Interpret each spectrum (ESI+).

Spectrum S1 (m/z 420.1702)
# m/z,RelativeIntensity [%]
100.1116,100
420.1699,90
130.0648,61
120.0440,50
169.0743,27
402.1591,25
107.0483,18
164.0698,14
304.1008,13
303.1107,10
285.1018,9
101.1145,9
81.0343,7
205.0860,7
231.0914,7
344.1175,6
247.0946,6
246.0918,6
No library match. Ranked ion formulas (unconfirmed): C21H24F2N3O4+ 0.69. If right, neutral C21H23F2N3O4, [M+H]+. Under C21H24F2N3O4+: assigned ions: 402.1591 C21H22F2N3O3+, 344.1175 C18H16F2N3O2+, 247.0946 C14H15O4+, 169.0743 C11H9N2+, 107.0483 C7H7O+, 100.1116 C6H14N+. Mass differences fit H2O to 402.1591. RT = 6.4 min

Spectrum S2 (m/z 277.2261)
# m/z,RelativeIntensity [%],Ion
277.2254,100,C17H29N2O+ precursor
121.0642,19,C8H9O+
103.0541,12,C8H7+
93.0695,7,C7H9+
105.0444,7,C6H5N2+
91.0537,7,C7H7+
157.1700,6,C9H21N2+
130.1581,4,C8H20N+
95.0491,3,C6H7O+
120.0458,3,
100.1116,3,C6H14N+
101.1087,2,
148.0377,2,
92.0482,2,C6H6N+
122.0687,2,
150.0558,2,
221.1285,1,
Ion formula probably C17H29N2O+. Confidence 0.51. RT = 6.4 min.
Structure candidates for C17H28N2O [M+H]+, most likely first: CCCCN(C=NCCc1ccc(O)cc1)CCCC (in silico): 10% | other: 90%

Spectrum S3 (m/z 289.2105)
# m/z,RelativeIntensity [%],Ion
86.0965,100,C5H12N+
188.1640,96,C10H22NO2+
187.1440,51,C9H19N2O2+
100.1113,26,C6H14N+
120.0438,23,
74.0596,22,C3H8NO+
169.1324,9,C9H17N2O+
56.0487,7,C3H6N+
212.1506,7,
189.1665,7,
289.2114,6,C14H29N2O4+ precursor
101.0722,6,
130.0642,6,C9H8N+
129.0576,5,
84.0450,5,C4H6NO+
174.0598,5,
Likely formula C14H28N2O4 ([M+H]+, ion C14H29N2O4+). Confidence 0.88. RT = 6.4 min

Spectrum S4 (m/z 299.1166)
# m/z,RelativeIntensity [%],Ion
299.1168,100,C20H15N2O+ precursor
130.0651,91,C9H8N+
143.0730,24,
154.0649,23,C11H8N+
100.1123,11,
131.0676,10,
120.0460,9,
271.1209,4,C19H15N2+
142.0635,3,
164.0705,3,
270.1111,3,
139.0739,3,
Ion formula probably C20H15N2O+. Confidence 0.75. RT = 6.4 min

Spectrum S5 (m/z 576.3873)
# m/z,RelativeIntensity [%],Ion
576.3879,100,C33H54NO7+ precursor
253.1941,19,C19H25+
157.1010,8,C12H13+
558.3788,5,C33H52NO6+
100.1118,5,C6H14N+
114.0922,3,
147.1163,3,C11H15+
126.1278,3,C8H16N+
85.0283,3,C4H5O2+
159.1169,3,C12H15+
124.1111,2,C8H14N+
109.1015,2,C8H13+
254.1992,2,
133.0998,2,C10H13+
127.0399,2,
120.0449,2,
145.0494,2,C6H9O4+
121.0997,2,C9H13+
Ion formula probably C33H54NO7+. Confidence 0.69. RT = 6.4 min.
Structure candidates for C33H53NO7 [M+H]+, most likely first: 3beta-{O-glucopyranosyloxy}-22alphaN-spirosol-5-ene, CC1CCC2(NC1)OC1CC3C4CC=C5CC(OC6OC(CO)C(O)C(O)C6O)CCC5(C)C4CCC3(C)C1C2C: 50% | other: 50%

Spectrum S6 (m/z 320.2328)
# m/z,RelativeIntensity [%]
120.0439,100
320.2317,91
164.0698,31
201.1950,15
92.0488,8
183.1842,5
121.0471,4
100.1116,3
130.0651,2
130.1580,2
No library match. Ranked ion formulas (unconfirmed): C18H30N3O2+ 0.17. Fragments with one fitting formula: 92.0488 C6H6N+. RT = 6.5 min

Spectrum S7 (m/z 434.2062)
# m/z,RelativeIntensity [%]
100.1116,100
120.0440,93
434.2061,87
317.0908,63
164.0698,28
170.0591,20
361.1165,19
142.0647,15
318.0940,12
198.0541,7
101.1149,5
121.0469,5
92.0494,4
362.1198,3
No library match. Ranked ion formulas (unconfirmed): C25H28N3O4+ 0.15. Fragments with one fitting formula: 142.0647 C10H8N+, 100.1116 C6H14N+. RT = 6.5 min

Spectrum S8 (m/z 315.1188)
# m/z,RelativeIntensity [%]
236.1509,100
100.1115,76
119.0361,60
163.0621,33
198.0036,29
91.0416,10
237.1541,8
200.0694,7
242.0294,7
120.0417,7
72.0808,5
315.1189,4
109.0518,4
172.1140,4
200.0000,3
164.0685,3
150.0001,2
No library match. No formula scored well. Fragments with one fitting formula: 100.1115 C6H14N+, 72.0808 C4H10N+. RT = 6.6 min

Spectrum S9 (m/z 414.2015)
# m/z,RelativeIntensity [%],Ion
100.1115,100,C6H14N+
120.0439,63,
414.2017,39,C22H28N3O5+ precursor
297.0862,23,C16H13N2O4+
146.0229,14,
341.1115,11,C18H17N2O5+
164.0684,6,C9H10NO2+
190.0491,6,C10H8NO3+
92.0493,6,C6H6N+
121.0491,5,
101.1165,4,
72.0797,2,
298.0872,2,
Ion formula probably C22H28N3O5+. Confidence 0.51. RT = 6.6 min

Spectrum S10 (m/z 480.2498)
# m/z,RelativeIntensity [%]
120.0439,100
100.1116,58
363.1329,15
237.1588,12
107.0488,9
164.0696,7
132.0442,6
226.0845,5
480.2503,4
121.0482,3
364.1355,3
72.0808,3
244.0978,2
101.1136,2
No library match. Ranked ion formulas (unconfirmed): C25H39NO6P+ 0.15. Fragments with one fitting formula: 100.1116 C6H14N+. RT = 6.6 min

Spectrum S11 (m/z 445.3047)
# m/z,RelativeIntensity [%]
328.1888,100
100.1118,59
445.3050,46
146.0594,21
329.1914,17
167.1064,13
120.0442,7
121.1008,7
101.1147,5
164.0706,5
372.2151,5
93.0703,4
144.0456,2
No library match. Ranked ion formulas (unconfirmed): C26H41N2O4+ 0.21. Fragments with one fitting formula: 121.1008 C9H13+, 100.1118 C6H14N+. RT = 6.6 min

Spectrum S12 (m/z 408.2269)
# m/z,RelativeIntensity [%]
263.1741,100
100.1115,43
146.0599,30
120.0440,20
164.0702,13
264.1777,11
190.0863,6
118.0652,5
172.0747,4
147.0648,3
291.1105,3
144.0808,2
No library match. Ranked ion formulas (unconfirmed): C24H30N3O3+ 0.27. Fragments with one fitting formula: 100.1115 C6H14N+. RT = 6.6 min

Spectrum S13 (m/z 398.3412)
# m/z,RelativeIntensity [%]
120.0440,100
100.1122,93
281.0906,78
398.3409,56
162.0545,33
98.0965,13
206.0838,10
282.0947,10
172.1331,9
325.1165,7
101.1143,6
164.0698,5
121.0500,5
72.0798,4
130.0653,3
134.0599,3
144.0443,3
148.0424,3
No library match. No formula scored well. Fragments with one fitting formula: 172.1331 C9H18NO2+, 100.1122 C6H14N+, 98.0965 C6H12N+. RT = 6.7 min

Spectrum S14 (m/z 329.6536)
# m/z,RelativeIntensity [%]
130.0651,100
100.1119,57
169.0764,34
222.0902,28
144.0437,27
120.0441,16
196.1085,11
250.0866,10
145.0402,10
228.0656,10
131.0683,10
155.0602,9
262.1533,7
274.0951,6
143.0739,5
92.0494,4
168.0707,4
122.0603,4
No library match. No formula scored well. Fragments with one fitting formula: 100.1119 C6H14N+. RT = 6.7 min

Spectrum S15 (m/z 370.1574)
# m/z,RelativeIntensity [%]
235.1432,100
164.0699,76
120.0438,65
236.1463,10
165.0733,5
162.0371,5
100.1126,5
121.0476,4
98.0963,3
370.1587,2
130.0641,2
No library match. Ranked ion formulas (unconfirmed): C20H24N3O2S+ 0.21. RT = 6.7 min

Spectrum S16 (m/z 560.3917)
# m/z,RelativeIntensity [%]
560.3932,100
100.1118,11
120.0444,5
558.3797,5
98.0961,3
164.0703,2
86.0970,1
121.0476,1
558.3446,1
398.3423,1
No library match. Ranked ion formulas (unconfirmed): C33H54NO6+ 0.63. Under C33H54NO6+: peaks explained: 398.3423 C27H44NO+, 164.0703 C9H10NO2+, 100.1118 C6H14N+, 98.0961 C6H12N+, 86.0970 C5H12N+. RT = 6.7 min

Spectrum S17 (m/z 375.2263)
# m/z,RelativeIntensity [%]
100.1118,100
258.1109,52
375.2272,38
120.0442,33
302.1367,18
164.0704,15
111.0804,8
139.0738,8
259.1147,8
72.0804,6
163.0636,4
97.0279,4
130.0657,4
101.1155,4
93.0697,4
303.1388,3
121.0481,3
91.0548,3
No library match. Ranked ion formulas (unconfirmed): C21H31N2O4+ 0.37. Fragments with one fitting formula: 111.0804 C7H11O+, 100.1118 C6H14N+, 72.0804 C4H10N+. RT = 6.8 min

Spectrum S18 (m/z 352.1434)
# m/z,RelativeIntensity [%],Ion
352.1424,100,C23H18N3O+ precursor
308.1170,18,C21H14N3+
309.1238,9,
130.0652,9,C9H8N+
143.0726,7,
142.0637,5,C10H8N+
307.1091,5,
181.0765,4,
310.1320,3,C21H16N3+
100.1113,3,
180.0795,3,C13H10N+
205.0744,2,C14H9N2+
120.0453,2,
115.0534,2,C9H7+
223.0880,1,
237.1577,1,
294.1039,1,
291.9337,1,
Ion formula probably C23H18N3O+. Confidence 0.88. RT = 6.8 min

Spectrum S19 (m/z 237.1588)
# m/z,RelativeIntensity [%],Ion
120.0440,100,
100.1117,84,C6H14N+
182.0833,44,
164.0699,43,C9H10NO2+
92.0493,18,C6H6N+
181.0764,15,
154.0650,9,
121.0470,5,
110.0599,4,C6H8NO+
237.1602,4,C13H21N2O2+ precursor
195.0917,3,
101.1141,3,
72.0809,3,
155.0705,3,
165.0743,3,
[M+H]+ of C13H20N2O2, probably Procaine, CCN(CC)CCOC(=O)c1ccc(N)cc1. Confidence 0.87. RT = 6.8 min.
Structure candidates for C13H20N2O2 [M+H]+, most likely first: Procaine, CCN(CC)CCOC(=O)c1ccc(N)cc1: 87% | Metabutethamine, CC(C)CNCCOC(=O)c1cccc(N)c1: 4% | other: 9%

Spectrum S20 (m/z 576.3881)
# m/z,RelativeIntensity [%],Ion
576.3884,100,C33H54NO7+ precursor
253.1940,18,C19H25+
157.1008,10,C12H13+
558.3791,6,C33H52NO6+
114.0911,5,C6H12NO+
147.1163,3,C11H15+
85.0282,3,C4H5O2+
100.1115,3,C6H14N+
126.1272,3,C8H16N+
254.1985,3,
127.0390,3,C6H7O3+
133.1010,3,C10H13+
109.1008,2,C8H13+
124.1117,2,C8H14N+
159.1154,2,C12H15+
121.1008,2,C9H13+
70.0655,2,C4H8N+
145.0995,1,C11H13+
Ion formula probably C33H54NO7+. Confidence 0.69. RT = 6.8 min.
Structure candidates for C33H53NO7 [M+H]+, most likely first: 3beta-{O-glucopyranosyloxy}-22alphaN-spirosol-5-ene, CC1CCC2(NC1)OC1CC3C4CC=C5CC(OC6OC(CO)C(O)C(O)C6O)CCC5(C)C4CCC3(C)C1C2C: 50% | other: 50%

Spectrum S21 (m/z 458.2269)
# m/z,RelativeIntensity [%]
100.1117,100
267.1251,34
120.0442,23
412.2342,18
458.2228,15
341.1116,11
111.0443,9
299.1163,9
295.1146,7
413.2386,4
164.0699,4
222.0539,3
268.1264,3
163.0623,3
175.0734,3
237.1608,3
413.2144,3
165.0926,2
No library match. No formula scored well. Fragments with one fitting formula: 111.0443 C6H7O2+, 100.1117 C6H14N+. RT = 6.8 min

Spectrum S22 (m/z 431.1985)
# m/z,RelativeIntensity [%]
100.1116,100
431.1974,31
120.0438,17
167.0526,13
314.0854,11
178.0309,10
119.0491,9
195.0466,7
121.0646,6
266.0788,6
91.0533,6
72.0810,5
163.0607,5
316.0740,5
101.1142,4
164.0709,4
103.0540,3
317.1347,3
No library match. Ranked ion formulas (unconfirmed): C23H31N2O4S+ 0.19. Fragments with one fitting formula: 100.1116 C6H14N+, 91.0533 C7H7+, 72.0810 C4H10N+. RT = 6.8 min

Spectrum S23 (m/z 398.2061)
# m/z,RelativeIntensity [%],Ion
100.1117,100,C6H14N+
281.0910,90,C16H13N2O3+
132.0440,22,C8H6NO+
120.0451,14,
398.2072,14,C22H28N3O4+ precursor
162.0541,10,C9H8NO2+
325.1161,10,C18H17N2O4+
95.0119,9,C5H3O2+
158.0856,8,
282.0957,8,
176.0694,7,C10H10NO2+
101.1156,5,
72.0802,4,C4H10N+
133.0766,3,
283.0547,3,
157.0736,3,
326.1207,2,
206.0746,2,
Likely formula C22H27N3O4 ([M+H]+, ion C22H28N3O4+). Confidence 0.90. RT = 6.8 min

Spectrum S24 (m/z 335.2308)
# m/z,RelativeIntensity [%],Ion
100.1111,100,C6H14N+
120.0441,92,
218.1174,17,C13H16NO2+
196.9547,16,
335.2321,14,C19H31N2O3+ precursor
164.0703,14,C9H10NO2+
262.1423,13,C15H20NO3+
152.9659,11,
256.9594,8,
150.9509,7,
72.0801,7,C4H10N+
178.9467,5,
92.0493,4,
101.1146,4,
146.0578,3,
Likely formula C19H30N2O3 ([M+H]+, ion C19H31N2O3+). Confidence 0.82. RT = 6.9 min

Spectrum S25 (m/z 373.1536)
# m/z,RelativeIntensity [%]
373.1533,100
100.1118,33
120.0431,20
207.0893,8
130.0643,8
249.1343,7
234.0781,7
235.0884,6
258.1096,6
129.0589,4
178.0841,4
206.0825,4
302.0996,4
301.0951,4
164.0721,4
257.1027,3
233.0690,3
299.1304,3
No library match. No formula scored well. Fragments with one fitting formula: 130.0643 C9H8N+, 100.1118 C6H14N+. RT = 6.9 min

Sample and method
Instrument: ESI-qQTOF Impact II
Study design: Streptomyces sp. BRA-346 was cultured in A1 medium with or without chemical elicitors to induce epoxyketone peptide production. Crude ethyl acetate extracts and 50% methanol C8 fractions were compared by UPLC-MS/MS and molecular networking.
Medium: A1 medium
Run type: medium control
Study: Streptomyces sp. BRA-346 ChemicalElicitation
